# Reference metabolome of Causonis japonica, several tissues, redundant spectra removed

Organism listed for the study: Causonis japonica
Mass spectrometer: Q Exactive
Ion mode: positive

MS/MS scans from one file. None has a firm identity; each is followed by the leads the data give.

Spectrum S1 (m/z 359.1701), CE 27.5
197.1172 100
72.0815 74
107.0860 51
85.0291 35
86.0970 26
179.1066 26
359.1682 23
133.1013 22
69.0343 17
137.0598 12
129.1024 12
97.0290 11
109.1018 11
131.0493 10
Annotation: Neutral losses: C6H10O5 to 197.1172, C6H12O6 to 179.1066. Small ions: 133.1013 C10H13+, 129.1024 C6H13N2O+, 109.1018 C8H13+, 107.0860 C8H11+, 97.0290 C5H5O2+, 86.0970 C5H12N+, 85.0291 C4H5O2+, 72.0815 C4H10N+, 69.0343 C4H5O+. No formula scored well. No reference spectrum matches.

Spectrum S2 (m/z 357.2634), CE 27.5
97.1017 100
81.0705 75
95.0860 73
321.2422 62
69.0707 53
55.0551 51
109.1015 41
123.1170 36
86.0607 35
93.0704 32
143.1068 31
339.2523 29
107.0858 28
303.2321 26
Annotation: Likely formula C20H36O5 ([M+H]+, ion C20H37O5+). Estimated probability 0.75.
Peak assignments: 55.0551 = C4H7+; 69.0707 = C5H9+; 81.0705 = C6H9+; 93.0704 = C7H9+; 95.0860 = C7H11+; 97.1017 = C7H13+; 107.0858 = C8H11+; 109.1015 = C8H13+; 123.1170 = C9H15+; 143.1068 = C8H15O2+; 303.2321 = C20H31O2+ (3 H2O lost); 321.2422 = C20H33O3+ (2 H2O lost)

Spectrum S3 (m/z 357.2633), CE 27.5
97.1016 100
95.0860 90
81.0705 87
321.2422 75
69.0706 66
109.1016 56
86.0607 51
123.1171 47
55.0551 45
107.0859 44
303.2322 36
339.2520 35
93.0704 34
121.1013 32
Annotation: Likely formula C20H36O5 ([M+H]+, ion C20H37O5+). Estimated probability 0.74.
Peak assignments: 55.0551 = C4H7+; 69.0706 = C5H9+; 81.0705 = C6H9+; 93.0704 = C7H9+; 95.0860 = C7H11+; 97.1016 = C7H13+; 107.0859 = C8H11+; 109.1016 = C8H13+; 121.1013 = C9H13+; 123.1171 = C9H15+; 303.2322 = C20H31O2+ (3 H2O lost); 321.2422 = C20H33O3+ (2 H2O lost)

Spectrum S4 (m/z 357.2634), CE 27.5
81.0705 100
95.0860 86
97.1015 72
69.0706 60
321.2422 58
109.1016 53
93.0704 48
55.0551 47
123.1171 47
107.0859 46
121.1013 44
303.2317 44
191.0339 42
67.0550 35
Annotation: Neutral losses: 2 H2O to 321.2422, 3 H2O to 303.2317. Small ions: 123.1171 C9H15+, 121.1013 C9H13+, 109.1016 C8H13+, 107.0859 C8H11+, 97.1015 C7H13+, 95.0860 C7H11+, 93.0704 C7H9+, 81.0705 C6H9+, 69.0706 C5H9+, 67.0550 C5H7+. No formula scored well. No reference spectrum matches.

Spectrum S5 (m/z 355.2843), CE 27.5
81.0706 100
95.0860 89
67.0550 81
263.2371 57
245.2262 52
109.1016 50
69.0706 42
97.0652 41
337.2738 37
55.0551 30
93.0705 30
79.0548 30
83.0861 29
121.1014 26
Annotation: Likely formula C21H38O4 ([M+H]+, ion C21H39O4+). Estimated probability 0.96.
Peak assignments: 55.0551 = C4H7+; 67.0550 = C5H7+; 69.0706 = C5H9+; 79.0548 = C6H7+; 81.0706 = C6H9+; 83.0861 = C6H11+; 93.0705 = C7H9+; 95.0860 = C7H11+; 97.0652 = C6H9O+; 109.1016 = C8H13+; 121.1014 = C9H13+; 245.2262 = C18H29+; 263.2371 = C18H31O+ (C3H8O3 lost); 337.2738 = C21H37O3+ (H2O lost)

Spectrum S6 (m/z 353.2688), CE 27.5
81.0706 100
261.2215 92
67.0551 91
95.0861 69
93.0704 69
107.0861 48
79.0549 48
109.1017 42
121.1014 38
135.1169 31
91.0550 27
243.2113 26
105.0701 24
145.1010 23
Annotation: A weak lead: MG 18:3, C21H36O4, [M+H]+. Estimated probability 0.57.
Peak assignments: 67.0551 = C5H7+; 79.0549 = C6H7+; 81.0706 = C6H9+; 91.0550 = C7H7+; 93.0704 = C7H9+; 95.0861 = C7H11+; 105.0701 = C8H9+; 107.0861 = C8H11+; 109.1017 = C8H13+; 121.1014 = C9H13+; 135.1169 = C10H15+; 145.1010 = C11H13+; 243.2113 = C18H27+; 261.2215 = C18H29O+ (C3H8O3 lost)

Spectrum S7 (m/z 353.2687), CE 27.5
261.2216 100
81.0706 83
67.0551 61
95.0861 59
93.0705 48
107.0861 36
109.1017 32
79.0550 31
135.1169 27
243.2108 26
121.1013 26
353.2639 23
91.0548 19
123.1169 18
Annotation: A weak lead: MG 18:3, C21H36O4, [M+H]+. Estimated probability 0.57.
Peak assignments: 67.0551 = C5H7+; 79.0550 = C6H7+; 81.0706 = C6H9+; 91.0548 = C7H7+; 93.0705 = C7H9+; 95.0861 = C7H11+; 107.0861 = C8H11+; 109.1017 = C8H13+; 121.1013 = C9H13+; 123.1169 = C9H15+; 135.1169 = C10H15+; 243.2108 = C18H27+; 261.2216 = C18H29O+ (C3H8O3 lost)

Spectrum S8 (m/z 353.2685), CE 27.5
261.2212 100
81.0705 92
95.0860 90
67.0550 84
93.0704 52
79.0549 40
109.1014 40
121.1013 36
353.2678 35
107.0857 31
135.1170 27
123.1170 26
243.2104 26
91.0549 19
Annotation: A weak lead: MG 18:3, C21H36O4, [M+H]+. Estimated probability 0.57.
Peak assignments: 67.0550 = C5H7+; 79.0549 = C6H7+; 81.0705 = C6H9+; 91.0549 = C7H7+; 93.0704 = C7H9+; 95.0860 = C7H11+; 107.0857 = C8H11+; 109.1014 = C8H13+; 121.1013 = C9H13+; 123.1170 = C9H15+; 135.1170 = C10H15+; 243.2104 = C18H27+; 261.2212 = C18H29O+ (C3H8O3 lost); 353.2678 = C21H37O4+ (precursor)

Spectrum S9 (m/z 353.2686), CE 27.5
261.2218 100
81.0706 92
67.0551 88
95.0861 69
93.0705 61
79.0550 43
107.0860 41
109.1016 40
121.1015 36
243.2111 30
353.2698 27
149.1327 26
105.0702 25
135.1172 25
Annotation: A weak lead: MG 18:3, C21H36O4, [M+H]+. Estimated probability 0.57.
Peak assignments: 67.0551 = C5H7+; 79.0550 = C6H7+; 81.0706 = C6H9+; 93.0705 = C7H9+; 95.0861 = C7H11+; 105.0702 = C8H9+; 107.0860 = C8H11+; 109.1016 = C8H13+; 121.1015 = C9H13+; 135.1172 = C10H15+; 149.1327 = C11H17+; 243.2111 = C18H27+; 261.2218 = C18H29O+ (C3H8O3 lost); 353.2698 = C21H37O4+ (precursor)

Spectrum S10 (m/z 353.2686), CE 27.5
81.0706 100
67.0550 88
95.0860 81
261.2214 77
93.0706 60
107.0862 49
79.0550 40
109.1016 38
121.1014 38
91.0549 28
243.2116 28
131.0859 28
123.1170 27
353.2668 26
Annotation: A weak lead: MG 18:3, C21H36O4, [M+H]+. Estimated probability 0.57.
Peak assignments: 67.0550 = C5H7+; 79.0550 = C6H7+; 81.0706 = C6H9+; 91.0549 = C7H7+; 93.0706 = C7H9+; 95.0860 = C7H11+; 107.0862 = C8H11+; 109.1016 = C8H13+; 121.1014 = C9H13+; 123.1170 = C9H15+; 131.0859 = C10H11+; 243.2116 = C18H27+; 261.2214 = C18H29O+ (C3H8O3 lost); 353.2668 = C21H37O4+ (precursor)

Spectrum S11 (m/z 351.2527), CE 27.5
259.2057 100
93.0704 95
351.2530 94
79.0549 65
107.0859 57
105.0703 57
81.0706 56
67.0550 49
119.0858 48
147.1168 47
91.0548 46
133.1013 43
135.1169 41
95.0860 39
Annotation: Likely formula C21H34O4 ([M+H]+, ion C21H35O4+). Estimated probability 0.93.
Peak assignments: 67.0550 = C5H7+; 79.0549 = C6H7+; 81.0706 = C6H9+; 91.0548 = C7H7+; 93.0704 = C7H9+; 95.0860 = C7H11+; 105.0703 = C8H9+; 107.0859 = C8H11+; 119.0858 = C9H11+; 133.1013 = C10H13+; 135.1169 = C10H15+; 147.1168 = C11H15+; 259.2057 = C18H27O+ (C3H8O3 lost); 351.2530 = C21H35O4+ (precursor)

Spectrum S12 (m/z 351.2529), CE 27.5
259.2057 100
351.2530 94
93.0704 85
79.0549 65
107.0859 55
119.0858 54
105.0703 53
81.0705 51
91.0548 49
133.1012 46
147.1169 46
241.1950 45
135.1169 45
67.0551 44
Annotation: Likely formula C21H34O4 ([M+H]+, ion C21H35O4+). Estimated probability 0.93.
Peak assignments: 67.0551 = C5H7+; 79.0549 = C6H7+; 81.0705 = C6H9+; 91.0548 = C7H7+; 93.0704 = C7H9+; 105.0703 = C8H9+; 107.0859 = C8H11+; 119.0858 = C9H11+; 133.1012 = C10H13+; 135.1169 = C10H15+; 147.1169 = C11H15+; 241.1950 = C18H25+; 259.2057 = C18H27O+ (C3H8O3 lost); 351.2530 = C21H35O4+ (precursor)

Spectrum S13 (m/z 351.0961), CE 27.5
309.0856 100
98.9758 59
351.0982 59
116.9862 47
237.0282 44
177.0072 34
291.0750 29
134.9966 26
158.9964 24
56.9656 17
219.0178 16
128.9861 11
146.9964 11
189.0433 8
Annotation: Likely calcium adduct ion: CaC12H23O9+. Estimated probability 0.72.

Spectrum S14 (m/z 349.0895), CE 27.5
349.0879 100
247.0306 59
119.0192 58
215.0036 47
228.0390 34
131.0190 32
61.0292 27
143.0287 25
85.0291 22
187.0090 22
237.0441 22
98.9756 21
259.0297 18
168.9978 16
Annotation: Small ions: 85.0291 C4H5O2+. No formula scored well. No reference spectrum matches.

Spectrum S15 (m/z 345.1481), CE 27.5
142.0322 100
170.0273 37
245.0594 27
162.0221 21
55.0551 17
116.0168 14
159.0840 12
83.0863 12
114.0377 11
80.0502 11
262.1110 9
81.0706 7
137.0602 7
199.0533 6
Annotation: Tentative composition C15H25N2O5S+. Estimated probability 0.73.
Peak assignments: 55.0551 = C4H7+; 80.0502 = C5H6N+; 81.0706 = C6H9+; 83.0863 = C6H11+; 114.0377 = C5H8NS+; 116.0168 = C4H6NOS+; 137.0602 = C8H9O2+; 142.0322 = C6H8NOS+; 159.0840 = C8H15OS+; 162.0221 = C5H8NO3S+; 170.0273 = C7H8NO2S+; 199.0533 = C8H11N2O2S+; 245.0594 = C9H13N2O4S+; 262.1110 = C11H20NO4S+ (C4H5NO lost)

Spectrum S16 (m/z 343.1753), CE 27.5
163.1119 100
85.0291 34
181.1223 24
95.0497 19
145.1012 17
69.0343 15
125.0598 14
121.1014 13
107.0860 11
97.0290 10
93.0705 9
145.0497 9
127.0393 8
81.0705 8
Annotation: Likely formula C17H26O7 ([M+H]+, ion C17H27O7+). Estimated probability 0.75.
Peak assignments: 69.0343 = C4H5O+; 81.0705 = C6H9+; 85.0291 = C4H5O2+; 93.0705 = C7H9+; 95.0497 = C6H7O+; 97.0290 = C5H5O2+; 107.0860 = C8H11+; 121.1014 = C9H13+; 125.0598 = C7H9O2+; 127.0393 = C6H7O3+; 145.0497 = C6H9O4+; 145.1012 = C11H13+; 163.1119 = C11H15O+; 181.1223 = C11H17O2+
Chance of each structure for C17H26O7 [M+H]+: Jasmolone glucoside, CCC=CCC1=C(C)C(OC2OC(CO)C(O)C(O)C2O)CC1=O 13%; not listed 87%

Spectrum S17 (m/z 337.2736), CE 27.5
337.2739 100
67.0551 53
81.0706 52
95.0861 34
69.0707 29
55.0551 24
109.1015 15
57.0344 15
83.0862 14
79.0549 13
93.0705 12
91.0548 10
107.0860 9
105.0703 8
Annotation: Probably MG 18:2, C21H38O4, as [M+H-H2O]+. Estimated probability 0.70.
Peak assignments: 55.0551 = C4H7+; 57.0344 = C3H5O+; 67.0551 = C5H7+; 69.0707 = C5H9+; 79.0549 = C6H7+; 81.0706 = C6H9+; 83.0862 = C6H11+; 91.0548 = C7H7+; 93.0705 = C7H9+; 95.0861 = C7H11+; 105.0703 = C8H9+; 107.0860 = C8H11+; 109.1015 = C8H13+; 337.2739 = C21H37O3+ (precursor)

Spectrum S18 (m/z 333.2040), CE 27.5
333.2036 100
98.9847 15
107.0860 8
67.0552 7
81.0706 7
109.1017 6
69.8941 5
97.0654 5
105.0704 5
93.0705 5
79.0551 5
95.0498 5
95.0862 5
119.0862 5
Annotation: Tentative composition C18H30NaO4+. Estimated probability 0.59.
Peak assignments: 67.0552 = C5H7+; 79.0551 = C6H7+; 81.0706 = C6H9+; 93.0705 = C7H9+; 95.0498 = C6H7O+; 95.0862 = C7H11+; 97.0654 = C6H9O+; 105.0704 = C8H9+; 107.0860 = C8H11+; 109.1017 = C8H13+; 119.0862 = C9H11+; 333.2036 = C18H30NaO4+ (precursor)

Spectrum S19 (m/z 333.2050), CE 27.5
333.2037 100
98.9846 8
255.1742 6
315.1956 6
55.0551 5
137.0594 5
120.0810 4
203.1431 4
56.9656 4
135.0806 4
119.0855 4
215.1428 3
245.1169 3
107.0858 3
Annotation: Neutral losses: H2O to 315.1956. Small ions: 135.0806 C9H11O+, 120.0810 C8H10N+, 119.0855 C9H11+, 107.0858 C8H11+. No formula scored well. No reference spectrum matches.

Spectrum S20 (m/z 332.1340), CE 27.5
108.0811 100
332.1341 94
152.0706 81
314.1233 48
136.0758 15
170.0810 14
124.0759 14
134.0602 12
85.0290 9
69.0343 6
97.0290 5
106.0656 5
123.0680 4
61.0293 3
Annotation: Tentatively Pyridoxine + O-Hex, Cc1ncc(COC2OC(CO)C(O)C(O)C2O)c(CO)c1O or a related isomer (C14H21NO8, [M+H]+). Estimated probability 0.68.
Peak assignments: 69.0343 = C4H5O+; 85.0290 = C4H5O2+; 97.0290 = C5H5O2+; 106.0656 = C7H8N+; 108.0811 = C7H10N+; 124.0759 = C7H10NO+; 134.0602 = C8H8NO+; 136.0758 = C8H10NO+; 152.0706 = C8H10NO2+; 170.0810 = C8H12NO3+; 314.1233 = C14H20NO7+ (H2O lost); 332.1341 = C14H22NO8+ (precursor)
Chance of each structure for C14H21NO8 [M+H]+: Pyridoxine + O-Hex, Cc1ncc(COC2OC(CO)C(O)C(O)C2O)c(CO)c1O 24%; Cc1ncc(COCC2OC(O)C(O)C(O)C2O)c(CO)c1O 6%; Cc1ncc(COC2(CO)OC(CO)C(O)C2O)c(CO)c1O 4%; not listed 66%

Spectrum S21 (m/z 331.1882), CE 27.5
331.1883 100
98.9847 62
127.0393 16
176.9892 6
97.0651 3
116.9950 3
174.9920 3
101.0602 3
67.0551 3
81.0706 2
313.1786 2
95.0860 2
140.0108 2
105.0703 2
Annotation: Small ions: 127.0393 C6H7O3+, 97.0651 C6H9O+. Tentative formulas, best first: C18H28NaO4+ (79% of fragment height). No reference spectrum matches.

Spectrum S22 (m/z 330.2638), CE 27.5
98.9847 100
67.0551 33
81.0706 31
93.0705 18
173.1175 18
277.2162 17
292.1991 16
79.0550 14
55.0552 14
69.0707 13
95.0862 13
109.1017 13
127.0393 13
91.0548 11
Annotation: Likely formula C18H32O4 ([M+NH4]+, ion C18H36NO4+). Estimated probability 0.91.
Peak assignments: 55.0552 = C4H7+; 67.0551 = C5H7+; 69.0707 = C5H9+; 79.0550 = C6H7+; 81.0706 = C6H9+; 91.0548 = C7H7+; 93.0705 = C7H9+; 95.0862 = C7H11+; 109.1017 = C8H13+; 127.0393 = C6H7O3+; 173.1175 = C9H17O3+; 277.2162 = C18H29O2+ (2 H2O + NH3 lost)

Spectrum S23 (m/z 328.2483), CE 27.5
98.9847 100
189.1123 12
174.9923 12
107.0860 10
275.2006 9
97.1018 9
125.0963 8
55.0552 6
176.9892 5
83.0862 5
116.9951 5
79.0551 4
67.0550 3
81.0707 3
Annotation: Composition C18H34NO4+; not identified further. Some main peaks are unassigned, so the spectrum may be mixed.

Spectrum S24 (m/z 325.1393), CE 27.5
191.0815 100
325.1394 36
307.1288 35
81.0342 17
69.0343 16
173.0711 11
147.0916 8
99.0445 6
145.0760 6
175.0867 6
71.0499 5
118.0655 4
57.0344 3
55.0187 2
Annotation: Likely Quinoxalinedione + 2Methyl +, Cc1cc2[nH]c(=O)c(=O)n(CC(O)C(O)C(O)CO)c2cc1C (C15H20N2O6, [M+H]+). Estimated probability 0.83.
Peak assignments: 69.0343 = C4H5O+; 71.0499 = C4H7O+; 81.0342 = C5H5O+; 99.0445 = C5H7O2+; 145.0760 = C9H9N2+; 147.0916 = C9H11N2+; 173.0711 = C10H9N2O+; 175.0867 = C10H11N2O+; 191.0815 = C10H11N2O2+ from *n1c(=O)c(=O)[nH]c2cc(C)c(C)cc21; 307.1288 = C15H19N2O5+ (H2O lost); 325.1394 = C15H21N2O6+ (precursor)
Chance of each structure for C15H20N2O6 [M+H]+: Quinoxalinedione + 2Methyl +, Cc1cc2[nH]c(=O)c(=O)n(CC(O)C(O)C(O)CO)c2cc1C 83%; not listed 17%

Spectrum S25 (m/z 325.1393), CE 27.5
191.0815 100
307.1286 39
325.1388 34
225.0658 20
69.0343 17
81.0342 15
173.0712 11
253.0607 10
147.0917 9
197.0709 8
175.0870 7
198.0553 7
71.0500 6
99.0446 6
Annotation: Likely Quinoxalinedione + 2Methyl +, Cc1cc2[nH]c(=O)c(=O)n(CC(O)C(O)C(O)CO)c2cc1C (C15H20N2O6, [M+H]+). Estimated probability 0.72.
Peak assignments: 69.0343 = C4H5O+; 71.0500 = C4H7O+; 81.0342 = C5H5O+; 99.0446 = C5H7O2+; 147.0917 = C9H11N2+; 173.0712 = C10H9N2O+; 175.0870 = C10H11N2O+; 191.0815 = C10H11N2O2+ from *n1c(=O)c(=O)[nH]c2cc(C)c(C)cc21; 197.0709 = C12H9N2O+; 198.0553 = C12H8NO2+; 225.0658 = C13H9N2O2+; 307.1286 = C15H19N2O5+ (H2O lost); 325.1388 = C15H21N2O6+ (precursor)
Chance of each structure for C15H20N2O6 [M+H]+: Quinoxalinedione + 2Methyl +, Cc1cc2[nH]c(=O)c(=O)n(CC(O)C(O)C(O)CO)c2cc1C 72%; not listed 28%

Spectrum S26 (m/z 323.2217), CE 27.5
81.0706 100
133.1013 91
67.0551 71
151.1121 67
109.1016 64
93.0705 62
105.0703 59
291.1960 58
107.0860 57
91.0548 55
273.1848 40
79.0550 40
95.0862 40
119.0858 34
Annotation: A weak lead: FA 18:4;O2 methyl ester, C19H30O4, [M+H]+. Estimated probability 0.52.
Peak assignments: 67.0551 = C5H7+; 79.0550 = C6H7+; 81.0706 = C6H9+; 91.0548 = C7H7+; 93.0705 = C7H9+; 95.0862 = C7H11+; 105.0703 = C8H9+; 107.0860 = C8H11+; 109.1016 = C8H13+; 119.0858 = C9H11+; 133.1013 = C10H13+; 151.1121 = C10H15O+; 273.1848 = C18H25O2+ (CH6O2 lost); 291.1960 = C18H27O3+ (CH4O lost)

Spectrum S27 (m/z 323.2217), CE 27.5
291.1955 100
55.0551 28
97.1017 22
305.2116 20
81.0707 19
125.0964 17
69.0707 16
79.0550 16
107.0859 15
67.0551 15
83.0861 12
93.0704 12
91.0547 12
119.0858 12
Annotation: A weak lead: FA 18:4;O2 methyl ester, C19H30O4, [M+H]+. Estimated probability 0.69.
Peak assignments: 55.0551 = C4H7+; 67.0551 = C5H7+; 69.0707 = C5H9+; 79.0550 = C6H7+; 81.0707 = C6H9+; 83.0861 = C6H11+; 91.0547 = C7H7+; 93.0704 = C7H9+; 97.1017 = C7H13+; 107.0859 = C8H11+; 119.0858 = C9H11+; 125.0964 = C8H13O+; 291.1955 = C18H27O3+ (CH4O lost); 305.2116 = C19H29O3+ (H2O lost)

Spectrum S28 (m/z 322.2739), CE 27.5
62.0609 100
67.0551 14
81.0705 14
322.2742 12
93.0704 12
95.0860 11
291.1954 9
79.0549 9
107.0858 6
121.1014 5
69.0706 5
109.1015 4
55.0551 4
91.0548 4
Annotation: A weak lead: NAE 18:3, C20H35NO2, [M+H]+. Estimated probability 0.97.
Peak assignments: 55.0551 = C4H7+; 62.0609 = C2H8NO+; 67.0551 = C5H7+; 69.0706 = C5H9+; 79.0549 = C6H7+; 81.0705 = C6H9+; 91.0548 = C7H7+; 93.0704 = C7H9+; 95.0860 = C7H11+; 107.0858 = C8H11+; 109.1015 = C8H13+; 121.1014 = C9H13+; 322.2742 = C20H36NO2+ (precursor)

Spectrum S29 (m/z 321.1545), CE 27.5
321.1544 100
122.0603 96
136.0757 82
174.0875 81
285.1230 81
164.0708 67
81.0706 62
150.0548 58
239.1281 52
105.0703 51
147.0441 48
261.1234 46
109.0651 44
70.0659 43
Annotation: Small ions: 174.0875 C6H12N3O3+, 136.0757 C8H10NO+, 122.0603 C7H8NO+, 109.0651 C7H9O+, 105.0703 C8H9+, 81.0706 C6H9+, 70.0659 C4H8N+. No formula scored well. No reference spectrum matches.
